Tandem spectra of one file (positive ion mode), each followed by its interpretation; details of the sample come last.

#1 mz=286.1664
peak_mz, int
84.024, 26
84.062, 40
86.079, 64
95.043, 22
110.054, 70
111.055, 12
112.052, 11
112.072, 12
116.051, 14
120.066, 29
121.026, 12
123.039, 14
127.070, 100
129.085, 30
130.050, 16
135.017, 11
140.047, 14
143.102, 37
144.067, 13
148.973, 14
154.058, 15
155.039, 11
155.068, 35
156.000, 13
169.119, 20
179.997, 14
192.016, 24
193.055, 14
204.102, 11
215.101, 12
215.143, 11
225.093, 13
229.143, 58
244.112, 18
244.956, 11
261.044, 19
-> Tentative composition C15H20N5O+. This ion alone may not settle the call. Much of the strong signal is not assigned to this ion. RT = 2.0 min

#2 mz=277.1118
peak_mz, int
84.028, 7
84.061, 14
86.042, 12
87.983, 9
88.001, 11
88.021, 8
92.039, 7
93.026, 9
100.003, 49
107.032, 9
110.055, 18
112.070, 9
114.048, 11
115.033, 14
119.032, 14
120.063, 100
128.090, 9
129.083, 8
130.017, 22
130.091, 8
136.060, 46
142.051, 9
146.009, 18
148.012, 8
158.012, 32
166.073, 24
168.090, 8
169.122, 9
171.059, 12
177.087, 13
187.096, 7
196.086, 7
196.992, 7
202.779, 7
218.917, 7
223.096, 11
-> No annotation. RT = 2.0 min

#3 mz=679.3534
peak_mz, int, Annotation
84.028, 8, 
110.054, 34, 
111.054, 14, C5H7N2O+
139.034, 12, C2H7N2O5+
146.046, 11, 
155.079, 46, 
163.045, 10, 
186.077, 10, 
188.056, 10, 
189.073, 12, 
205.085, 12, C10H11N3O2+•
244.120, 68, C12H14N5O+
245.118, 14, C15H17O3+
249.088, 22, 
266.117, 99, C17H16NO2+
267.114, 12, 
268.128, 11, C12H18N3O4+
281.150, 9, 
299.158, 13, 
323.139, 32, 
324.155, 8, 
351.130, 9, 
357.201, 11, 
392.075, 9, 
408.229, 43, C24H30N3O3+
412.208, 9, 
418.174, 9, 
436.229, 100, 
437.230, 22, 
468.107, 10, 
469.738, 8, 
527.785, 10, 
543.279, 9, 
603.450, 9, 
663.326, 14, 
679.349, 45, C29H47N10O9+ precursor
-> Tentative composition C29H47N10O9+. A better scan would help confirm this. Confidence 0.70. RT = 2.1 min.
Candidates for C29H46N10O9 [M+H]+, with the chance of each: CC(C)CC(NC(=O)CNC(=O)C(CCC(N)=O)NC(=O)C(N)Cc1cnc[nH]1)C(=O)N1CCCC1C(=O)NC(CCC(N)=O)C(=O)O: 0.25; CC(NC(=O)C(NC(=O)C(Cc1cnc[nH]1)NC(=O)C(N)CCC(N)=O)C(C)C)C(=O)N1CCCC1C(=O)NC(CCC(N)=O)C(=O)O (in silico): 0.04; none of these: 0.71

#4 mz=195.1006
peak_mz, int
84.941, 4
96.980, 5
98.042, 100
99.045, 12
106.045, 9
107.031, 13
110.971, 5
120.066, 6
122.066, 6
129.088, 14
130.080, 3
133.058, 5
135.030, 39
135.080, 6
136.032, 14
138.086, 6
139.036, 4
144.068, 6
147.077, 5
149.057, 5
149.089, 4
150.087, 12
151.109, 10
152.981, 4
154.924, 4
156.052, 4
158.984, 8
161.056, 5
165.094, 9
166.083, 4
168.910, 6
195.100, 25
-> Tentative composition C11H15O3+. A better scan would help confirm this. Much of the strong signal is not assigned to this ion. RT = 2.1 min

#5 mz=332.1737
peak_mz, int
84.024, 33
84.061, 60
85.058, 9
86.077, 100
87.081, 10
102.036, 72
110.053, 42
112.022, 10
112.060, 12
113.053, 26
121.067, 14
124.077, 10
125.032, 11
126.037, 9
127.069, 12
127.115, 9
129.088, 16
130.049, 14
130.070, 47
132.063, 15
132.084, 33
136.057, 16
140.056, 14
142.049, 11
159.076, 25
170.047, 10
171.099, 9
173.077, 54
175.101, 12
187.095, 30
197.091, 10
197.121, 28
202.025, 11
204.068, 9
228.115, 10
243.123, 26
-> Low-mass fragments fit 159.076 C6H11N2O3+, 142.049 C6H8NO3+, 124.077 C7H10NO+. RT = 2.2 min

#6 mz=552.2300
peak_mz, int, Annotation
84.026, 4, 
84.061, 10, 
86.078, 3, 
91.033, 4, 
101.052, 5, 
104.033, 3, 
110.051, 12, 
127.070, 7, 
129.085, 9, 
136.060, 100, C4H10NO4+
137.067, 5, 
143.067, 6, 
145.045, 5, 
156.063, 4, 
159.062, 18, 
167.076, 3, 
171.063, 7, 
175.106, 8, 
187.058, 12, C6H9N3O4+•
189.077, 7, C9H9N4O+
203.091, 100, C9H15O5+
204.092, 13, 
217.085, 3, 
221.105, 3, 
258.095, 3, 
310.139, 3, 
311.168, 4, 
338.155, 3, 
343.172, 3, 
350.134, 4, C16H20N3O6+
365.182, 4, 
366.165, 6, C17H24N3O6+
483.267, 3, 
522.249, 3, 
-> Tentatively CC(NC(=O)C(N)CC(=O)O)C(=O)NC(Cc1ccc(O)cc1)C(=O)N1CCCC1C(=O)NC(CO)C(=O)O or a related isomer (C24H33N5O10, [M+H]+). Likely class: Polypeptides. A better scan would help confirm this. Confidence 0.50. RT = 2.3 min

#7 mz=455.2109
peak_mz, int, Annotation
84.025, 4, 
84.061, 5, 
86.077, 5, 
102.037, 4, 
110.051, 3, 
120.064, 5, 
127.069, 4, 
129.086, 9, 
147.098, 5, 
155.067, 3, 
167.068, 12, C7H9N3O2+•
169.120, 5, 
185.080, 9, 
195.065, 4, 
197.115, 3, 
213.075, 6, C10H13O5+
215.128, 100, 
216.132, 13, 
217.123, 10, C14H17O2+
229.144, 5, 
233.086, 8, 
241.070, 4, C11H13O6+
244.156, 24, C15H20N2O+•
245.117, 5, C15H17O3+
246.087, 3, 
311.099, 5, C12H15N4O6+
316.662, 5, 
322.168, 9, 
339.094, 5, C13H15N4O7+
352.181, 6, 
413.690, 4, 
-> Tentative composition C20H31N4O8+. A better scan would help confirm this. Confidence 0.70. RT = 2.5 min.
Candidates for C20H32N4O9 [M+H-H2O]+, with the chance of each: CC(C)C(NC(=O)C(CCC(=O)O)NC(=O)C1CCCN1C(=O)C(N)CCC(=O)O)C(=O)O (in silico): 0.10; none of these: 0.90

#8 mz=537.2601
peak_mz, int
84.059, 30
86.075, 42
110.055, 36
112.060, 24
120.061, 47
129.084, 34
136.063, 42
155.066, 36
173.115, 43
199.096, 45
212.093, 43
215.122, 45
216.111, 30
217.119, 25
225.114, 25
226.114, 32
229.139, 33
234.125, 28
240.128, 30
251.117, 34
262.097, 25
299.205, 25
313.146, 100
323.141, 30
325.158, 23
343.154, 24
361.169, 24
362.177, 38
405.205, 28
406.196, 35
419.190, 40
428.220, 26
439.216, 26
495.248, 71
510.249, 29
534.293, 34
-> Mass differences fit HCN to 510.249, C2H2O to 495.248. RT = 3.0 min

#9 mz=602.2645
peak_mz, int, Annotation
76.002, 8, CH2NO3+
84.063, 8, 
86.076, 9, 
116.056, 37, 
120.064, 25, 
129.083, 10, 
132.086, 10, 
136.060, 17, C4H10NO4+
143.065, 9, 
143.102, 13, 
155.065, 12, 
156.062, 11, 
168.070, 9, 
195.106, 9, C8H19O3S+
201.108, 16, 
217.121, 100, C12H15N3O+•
218.127, 16, 
227.093, 9, 
243.069, 9, 
245.118, 51, C15H17O3+
252.124, 13, 
257.089, 22, 
261.111, 9, C15H17O4+
263.132, 19, 
300.164, 9, 
312.134, 10, 
327.205, 10, 
340.128, 36, 
360.190, 26, 
361.682, 8, 
377.125, 12, C20H17N4O4+
386.185, 8, 
399.189, 9, 
415.125, 11, C19H19N4O7+
470.211, 9, C25H32N3O4S+
566.286, 8, 
-> Ion C29H40N5O7S+, likely [M+H]+ of C29H39N5O7S; structure open. A better scan would help confirm this. Confidence 0.93. RT = 3.2 min.
Candidates for C29H39N5O7S [M+H]+, with the chance of each: CSCCC(NC(=O)C1CCC(=O)N1)C(=O)N1CCCC1C(=O)NC(Cc1ccccc1)C(=O)N1CCCC1C(=O)O (in silico): 0.20; none of these: 0.80

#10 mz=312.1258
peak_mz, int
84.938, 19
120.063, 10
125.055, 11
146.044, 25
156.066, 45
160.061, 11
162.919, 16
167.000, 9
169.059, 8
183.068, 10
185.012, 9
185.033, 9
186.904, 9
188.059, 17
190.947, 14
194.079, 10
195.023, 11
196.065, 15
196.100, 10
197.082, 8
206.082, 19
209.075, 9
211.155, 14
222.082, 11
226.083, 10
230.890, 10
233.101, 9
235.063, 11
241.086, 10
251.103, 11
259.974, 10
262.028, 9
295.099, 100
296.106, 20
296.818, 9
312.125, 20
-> Mass differences fit NH3 to 295.099. Low-mass fragments fit 156.066 C7H10NO3+. RT = 3.3 min

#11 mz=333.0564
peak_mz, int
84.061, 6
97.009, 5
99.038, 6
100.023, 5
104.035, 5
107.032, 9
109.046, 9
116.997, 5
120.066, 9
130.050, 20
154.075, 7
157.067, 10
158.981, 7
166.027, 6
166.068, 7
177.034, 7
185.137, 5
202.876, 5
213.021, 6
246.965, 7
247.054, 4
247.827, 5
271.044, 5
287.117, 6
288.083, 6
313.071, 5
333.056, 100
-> Low-mass fragments fit 130.050 C5H8NO3+, 120.066 C4H10NO3+, 104.035 C3H6NO3+. RT = 3.4 min

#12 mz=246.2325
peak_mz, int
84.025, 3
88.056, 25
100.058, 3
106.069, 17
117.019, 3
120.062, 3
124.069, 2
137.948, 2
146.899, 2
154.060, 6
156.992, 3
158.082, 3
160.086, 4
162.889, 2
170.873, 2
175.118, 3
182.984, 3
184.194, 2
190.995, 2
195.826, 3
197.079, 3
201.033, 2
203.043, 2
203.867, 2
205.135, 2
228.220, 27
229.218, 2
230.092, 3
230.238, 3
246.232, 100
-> Unassigned. RT = 3.5 min

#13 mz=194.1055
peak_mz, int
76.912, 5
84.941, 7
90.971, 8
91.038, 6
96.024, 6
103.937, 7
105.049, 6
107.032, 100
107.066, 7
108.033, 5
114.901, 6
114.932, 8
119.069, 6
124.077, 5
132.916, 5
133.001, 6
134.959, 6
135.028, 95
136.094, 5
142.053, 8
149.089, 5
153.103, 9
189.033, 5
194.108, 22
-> Low-mass fragments fit 124.077 C7H10NO+. RT = 3.9 min

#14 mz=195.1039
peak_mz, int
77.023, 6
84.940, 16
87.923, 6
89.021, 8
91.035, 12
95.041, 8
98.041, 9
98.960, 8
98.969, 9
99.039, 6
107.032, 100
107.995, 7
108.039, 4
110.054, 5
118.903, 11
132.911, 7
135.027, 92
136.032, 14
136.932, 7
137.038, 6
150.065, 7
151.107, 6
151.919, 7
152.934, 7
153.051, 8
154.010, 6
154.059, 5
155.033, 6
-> Low-mass fragments fit 77.023 C2H5O3+. RT = 4.1 min

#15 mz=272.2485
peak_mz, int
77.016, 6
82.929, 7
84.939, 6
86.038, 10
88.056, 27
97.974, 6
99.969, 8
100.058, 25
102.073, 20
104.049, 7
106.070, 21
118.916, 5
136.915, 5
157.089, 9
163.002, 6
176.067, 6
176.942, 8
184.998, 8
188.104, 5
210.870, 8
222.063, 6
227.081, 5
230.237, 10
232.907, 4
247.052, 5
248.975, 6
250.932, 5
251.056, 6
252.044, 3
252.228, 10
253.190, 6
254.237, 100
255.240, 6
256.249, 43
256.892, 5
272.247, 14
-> Mass differences fit H2O to 254.237. RT = 4.3 min

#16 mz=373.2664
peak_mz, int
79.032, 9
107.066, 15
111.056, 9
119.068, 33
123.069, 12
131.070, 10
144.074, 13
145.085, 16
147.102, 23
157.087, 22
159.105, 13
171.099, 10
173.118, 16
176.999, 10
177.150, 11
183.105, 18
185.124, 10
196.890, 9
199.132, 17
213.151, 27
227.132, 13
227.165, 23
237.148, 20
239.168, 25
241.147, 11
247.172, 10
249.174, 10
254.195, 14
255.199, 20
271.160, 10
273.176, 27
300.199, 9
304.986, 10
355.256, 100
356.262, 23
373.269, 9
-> Mass differences fit H2O to 355.256. Low-mass fragments fit 147.102 C7H15O3+, 111.056 C5H7N2O+. RT = 4.6 min

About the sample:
Instrument: maXis
Strain: Propionibacterium acnes HL002PA1
Method: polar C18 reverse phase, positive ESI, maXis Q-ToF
Run type: medium control
Extract: methanol
Medium: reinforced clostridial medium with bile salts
Time: 72 h anaerobic incubation
Data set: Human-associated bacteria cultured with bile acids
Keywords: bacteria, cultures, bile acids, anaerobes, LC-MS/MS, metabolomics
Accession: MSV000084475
